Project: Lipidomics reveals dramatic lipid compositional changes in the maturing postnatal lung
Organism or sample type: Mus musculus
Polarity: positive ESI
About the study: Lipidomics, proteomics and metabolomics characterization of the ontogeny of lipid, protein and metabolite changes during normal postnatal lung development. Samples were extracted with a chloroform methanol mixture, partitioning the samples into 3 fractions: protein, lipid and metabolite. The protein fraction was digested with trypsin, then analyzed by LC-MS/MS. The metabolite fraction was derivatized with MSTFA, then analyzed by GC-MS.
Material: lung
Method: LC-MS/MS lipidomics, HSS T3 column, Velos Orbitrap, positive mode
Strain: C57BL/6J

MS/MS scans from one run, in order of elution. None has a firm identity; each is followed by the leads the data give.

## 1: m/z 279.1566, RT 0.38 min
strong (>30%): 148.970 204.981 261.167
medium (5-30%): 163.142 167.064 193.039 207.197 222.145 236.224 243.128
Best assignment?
Composition C16H23O4+; not identified further. A better scan would help confirm this. Much of the strong signal is not assigned to this ion.

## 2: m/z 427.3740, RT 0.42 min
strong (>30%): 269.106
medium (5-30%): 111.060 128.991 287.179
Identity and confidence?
Composition C26H51O4+; not identified further. A better scan would help confirm this. Much of the strong signal is not assigned to this ion.

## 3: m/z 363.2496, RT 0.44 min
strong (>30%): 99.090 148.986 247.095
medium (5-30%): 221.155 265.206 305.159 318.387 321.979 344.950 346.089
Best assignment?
Best ion formula, uncertain: C22H35O4+. Much of the strong signal is not assigned to this ion.

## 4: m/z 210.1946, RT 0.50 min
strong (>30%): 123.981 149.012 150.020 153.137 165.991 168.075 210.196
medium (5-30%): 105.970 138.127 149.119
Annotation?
Best ion formula, uncertain: C12H24N3+. The call may need more than this one scan.

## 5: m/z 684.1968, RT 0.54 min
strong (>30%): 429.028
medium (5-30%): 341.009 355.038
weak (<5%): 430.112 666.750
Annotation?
Likely siloxane background ion. A better scan would help confirm this. Estimated probability 0.93.

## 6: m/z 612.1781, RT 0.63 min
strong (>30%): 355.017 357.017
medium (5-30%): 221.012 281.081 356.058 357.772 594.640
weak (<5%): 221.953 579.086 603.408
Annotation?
Likely siloxane background ion. A better scan would help confirm this. Estimated probability 0.93.

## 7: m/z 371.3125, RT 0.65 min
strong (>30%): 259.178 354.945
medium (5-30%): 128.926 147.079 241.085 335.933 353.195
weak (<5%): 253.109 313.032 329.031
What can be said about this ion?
Composition C22H43O4+; not identified further. A better scan would help confirm this. Much of the strong signal is not assigned to this ion.

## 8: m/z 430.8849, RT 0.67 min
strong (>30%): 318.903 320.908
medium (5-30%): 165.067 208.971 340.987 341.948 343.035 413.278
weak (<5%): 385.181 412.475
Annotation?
Likely inorganic or metal-containing ion. A better scan would help confirm this. Estimated probability 0.60.

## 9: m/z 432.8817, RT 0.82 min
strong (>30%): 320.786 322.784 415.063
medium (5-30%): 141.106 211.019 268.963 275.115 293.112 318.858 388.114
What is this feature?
Likely inorganic or metal-containing ion. A better scan would help confirm this. Estimated probability 0.78.

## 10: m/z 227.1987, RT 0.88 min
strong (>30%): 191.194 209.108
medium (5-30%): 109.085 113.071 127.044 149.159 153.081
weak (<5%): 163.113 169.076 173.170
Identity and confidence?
Composition C14H27O2+; not identified further. A better scan would help confirm this. Much of the strong signal is not assigned to this ion.

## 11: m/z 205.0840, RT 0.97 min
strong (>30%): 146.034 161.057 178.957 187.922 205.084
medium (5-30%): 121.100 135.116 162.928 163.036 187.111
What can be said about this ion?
Best ion formula, uncertain: C12H13O3+. The call may need more than this one scan.

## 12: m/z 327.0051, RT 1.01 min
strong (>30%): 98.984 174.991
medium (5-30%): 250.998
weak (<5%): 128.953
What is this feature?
Best ion formula, uncertain: C9H19Cl3O4P+.

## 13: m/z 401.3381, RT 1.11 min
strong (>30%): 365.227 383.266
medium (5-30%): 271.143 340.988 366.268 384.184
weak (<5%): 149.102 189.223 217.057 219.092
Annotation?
Best ion formula, uncertain: C27H45O2+. A better scan would help confirm this. Much of the strong signal is not assigned to this ion.

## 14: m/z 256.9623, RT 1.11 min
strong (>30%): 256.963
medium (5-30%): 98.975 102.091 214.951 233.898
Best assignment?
Likely inorganic or metal-containing ion. Estimated probability 0.80.

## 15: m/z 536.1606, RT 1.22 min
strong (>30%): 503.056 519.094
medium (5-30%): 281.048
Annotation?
Likely siloxane background ion. A better scan would help confirm this. Estimated probability 0.93.

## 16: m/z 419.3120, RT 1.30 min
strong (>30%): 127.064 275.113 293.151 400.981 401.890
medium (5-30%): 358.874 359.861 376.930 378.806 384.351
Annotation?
Best ion formula, uncertain: C26H43O4+. Much of the strong signal is not assigned to this ion.

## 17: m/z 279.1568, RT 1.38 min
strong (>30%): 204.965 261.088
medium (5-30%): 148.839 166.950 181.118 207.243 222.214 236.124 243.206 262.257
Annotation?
Best ion formula, uncertain: C16H23O4+. A better scan would help confirm this. Much of the strong signal is not assigned to this ion.

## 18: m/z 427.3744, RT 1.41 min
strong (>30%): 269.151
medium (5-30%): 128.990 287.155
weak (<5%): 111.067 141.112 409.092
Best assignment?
Composition C26H51O4+; not identified further. A better scan would help confirm this. Much of the strong signal is not assigned to this ion.

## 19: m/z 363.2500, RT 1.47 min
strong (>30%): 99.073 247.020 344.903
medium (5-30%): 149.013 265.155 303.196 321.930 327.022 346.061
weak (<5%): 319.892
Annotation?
Best ion formula, uncertain: C22H35O4+. A better scan would help confirm this. Much of the strong signal is not assigned to this ion.

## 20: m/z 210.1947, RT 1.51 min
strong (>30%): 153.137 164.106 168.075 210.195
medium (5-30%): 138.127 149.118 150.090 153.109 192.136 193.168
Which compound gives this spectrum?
Best ion formula, uncertain: C12H24N3+.

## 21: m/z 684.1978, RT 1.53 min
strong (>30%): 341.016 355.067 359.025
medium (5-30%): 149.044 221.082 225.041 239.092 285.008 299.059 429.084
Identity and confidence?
Likely siloxane background ion. Estimated probability 0.95.

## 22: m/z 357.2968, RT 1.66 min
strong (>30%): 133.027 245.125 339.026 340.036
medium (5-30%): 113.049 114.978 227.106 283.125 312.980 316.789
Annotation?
Best ion formula, uncertain: C21H41O4+. A better scan would help confirm this. Much of the strong signal is not assigned to this ion.

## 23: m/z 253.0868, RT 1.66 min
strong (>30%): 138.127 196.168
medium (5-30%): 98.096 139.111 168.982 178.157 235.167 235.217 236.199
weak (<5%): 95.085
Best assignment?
Low-mass fragments fit 139.111 C9H15O+.

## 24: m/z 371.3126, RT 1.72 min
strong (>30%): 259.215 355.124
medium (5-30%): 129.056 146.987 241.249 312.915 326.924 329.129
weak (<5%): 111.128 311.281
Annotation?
Composition C22H43O4+; not identified further. A better scan would help confirm this. Much of the strong signal is not assigned to this ion.

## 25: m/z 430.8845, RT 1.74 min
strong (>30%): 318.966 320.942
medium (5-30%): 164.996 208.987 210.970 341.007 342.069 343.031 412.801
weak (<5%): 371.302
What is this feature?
Likely inorganic or metal-containing ion. A better scan would help confirm this. Estimated probability 0.78.

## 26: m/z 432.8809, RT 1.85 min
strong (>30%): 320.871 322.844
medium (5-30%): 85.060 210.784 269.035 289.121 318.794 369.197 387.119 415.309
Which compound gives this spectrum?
Likely inorganic or metal-containing ion. A better scan would help confirm this. Estimated probability 0.78.

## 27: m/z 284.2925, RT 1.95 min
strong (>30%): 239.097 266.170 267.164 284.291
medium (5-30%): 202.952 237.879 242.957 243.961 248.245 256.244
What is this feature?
Best ion formula, uncertain: C18H38NO+. Much of the strong signal is not assigned to this ion.

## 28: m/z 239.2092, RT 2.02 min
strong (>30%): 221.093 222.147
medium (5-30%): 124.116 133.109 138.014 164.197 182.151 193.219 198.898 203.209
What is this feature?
Composition C14H27N2O+; not identified further. A better scan would help confirm this. Much of the strong signal is not assigned to this ion.

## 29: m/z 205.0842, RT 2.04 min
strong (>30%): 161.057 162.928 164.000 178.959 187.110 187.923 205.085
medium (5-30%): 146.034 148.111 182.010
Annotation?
Best ion formula, uncertain: C12H13O3+. The call may need more than this one scan.

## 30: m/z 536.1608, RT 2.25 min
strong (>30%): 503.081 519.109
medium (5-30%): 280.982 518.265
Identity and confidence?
Likely siloxane background ion. A better scan would help confirm this. Estimated probability 0.93.

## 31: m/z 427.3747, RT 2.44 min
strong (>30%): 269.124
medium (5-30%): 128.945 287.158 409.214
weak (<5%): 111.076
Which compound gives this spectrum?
Composition C26H51O4+; not identified further. A better scan would help confirm this. Much of the strong signal is not assigned to this ion.

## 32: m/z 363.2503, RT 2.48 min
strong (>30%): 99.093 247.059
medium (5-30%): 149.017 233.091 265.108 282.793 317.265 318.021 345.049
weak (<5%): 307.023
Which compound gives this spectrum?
Best ion formula, uncertain: C22H35O4+. A better scan would help confirm this. Much of the strong signal is not assigned to this ion.

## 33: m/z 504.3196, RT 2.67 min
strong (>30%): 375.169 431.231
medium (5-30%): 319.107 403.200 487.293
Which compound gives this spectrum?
Best ion formula, uncertain: C29H47NO4P+. Estimated probability 0.59.
Ranked candidates for C29H43O4P [M+NH4]+: CC(C)(C)c1cc2c(c(C(C)(C)C)c1)OP(=O)(O)Oc1c(cc(C(C)(C)C)cc1C(C)(C)C)C2, p=29%; not listed, p=71%
Fragment ions: 319.107: C17H20O4P+ (loss of C12H27N); 375.169: C21H28O4P+ (loss of C8H19N); 403.200: C23H32O4P+ (loss of C6H15N); 431.231: C25H36O4P+ (loss of C4H11N); 487.293: C29H44O4P+ (loss of NH3)

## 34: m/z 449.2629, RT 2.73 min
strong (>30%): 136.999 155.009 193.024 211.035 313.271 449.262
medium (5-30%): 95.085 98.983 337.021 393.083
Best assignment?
Low-mass fragments fit 95.085 C7H11+. Tentative formulas, best first: C22H42O7P+ 0.21.
